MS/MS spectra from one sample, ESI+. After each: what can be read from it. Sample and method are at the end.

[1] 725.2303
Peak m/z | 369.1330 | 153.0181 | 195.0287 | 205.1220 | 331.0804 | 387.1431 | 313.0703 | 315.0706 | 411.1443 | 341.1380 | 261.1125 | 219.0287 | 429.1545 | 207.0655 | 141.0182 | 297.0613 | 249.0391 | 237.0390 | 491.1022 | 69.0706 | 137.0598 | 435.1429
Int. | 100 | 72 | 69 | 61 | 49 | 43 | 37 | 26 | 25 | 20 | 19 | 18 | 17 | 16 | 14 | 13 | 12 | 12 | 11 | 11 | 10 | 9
assignment | C21H21O6+ | C7H5O4+ | C9H7O5+ | C13H17O2+ | C17H15O7+ | C21H23O7+ | C17H13O6+ | C13H15O9+ | C23H23O7+ | C20H21O5+ | C15H17O4+ | C11H7O5+ | C23H25O8+ | C11H11O4+ | C6H5O4+ | C13H13O8+ | C12H9O6+ | C11H9O6+ | C19H23O15+ | C5H9+ | C8H9O2+ | C25H23O7+
Result: Ion formula probably C33H41O18+. Estimated probability 0.80. It comes off at 320 s.

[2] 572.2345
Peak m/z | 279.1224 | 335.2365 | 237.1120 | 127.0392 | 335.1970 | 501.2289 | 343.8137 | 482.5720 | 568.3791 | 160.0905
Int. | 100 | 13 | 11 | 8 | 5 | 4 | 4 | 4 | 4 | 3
assignment | C15H19O5+ | C24H31O+ | C13H17O4+ | C6H7O3+ | - | - | - | - | - | -
Result: Ion formula probably C26H38NO13+. Estimated probability 0.71. It comes off at 332 s.

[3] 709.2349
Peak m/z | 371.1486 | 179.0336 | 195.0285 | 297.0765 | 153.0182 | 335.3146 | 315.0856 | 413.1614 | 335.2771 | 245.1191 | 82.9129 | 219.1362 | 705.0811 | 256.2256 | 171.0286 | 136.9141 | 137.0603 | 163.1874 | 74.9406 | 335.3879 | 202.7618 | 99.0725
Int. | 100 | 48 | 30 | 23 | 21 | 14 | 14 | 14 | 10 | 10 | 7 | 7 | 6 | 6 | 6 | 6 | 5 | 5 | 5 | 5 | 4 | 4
assignment | C21H23O6+ | C9H7O4+ | C9H7O5+ | C17H13O5+ | C7H5O4+ | - | C17H15O6+ | C23H25O7+ | - | - | - | - | - | - | C7H7O5+ | - | C8H9O2+ | - | - | - | - | -
Result: Ion formula probably C33H41O17+. Estimated probability 0.75. It comes off at 359 s.

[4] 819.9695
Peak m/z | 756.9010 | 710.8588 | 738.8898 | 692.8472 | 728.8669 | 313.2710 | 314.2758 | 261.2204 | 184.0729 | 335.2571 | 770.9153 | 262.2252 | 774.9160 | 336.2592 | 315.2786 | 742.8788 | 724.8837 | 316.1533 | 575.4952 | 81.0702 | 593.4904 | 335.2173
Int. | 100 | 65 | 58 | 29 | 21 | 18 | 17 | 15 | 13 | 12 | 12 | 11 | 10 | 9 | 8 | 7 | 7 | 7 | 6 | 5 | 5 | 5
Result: Small ions: 81.0702 C6H9+. It comes off at 467 s.

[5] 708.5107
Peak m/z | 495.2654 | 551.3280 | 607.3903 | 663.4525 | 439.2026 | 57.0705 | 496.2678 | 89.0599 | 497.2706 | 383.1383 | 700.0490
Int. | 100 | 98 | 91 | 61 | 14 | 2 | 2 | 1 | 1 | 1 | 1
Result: Losses from the precursor: C2H7N to 663.4525. Candidate ion formulas, none certain: C46H66N3O3+ 0.10. It comes off at 496 s.

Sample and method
Sample origin: Schoenoplectus pungens
Acquired on: Orbitrap Fusion
Material: leaf
Setting: botanical garden, adult live plants
Study: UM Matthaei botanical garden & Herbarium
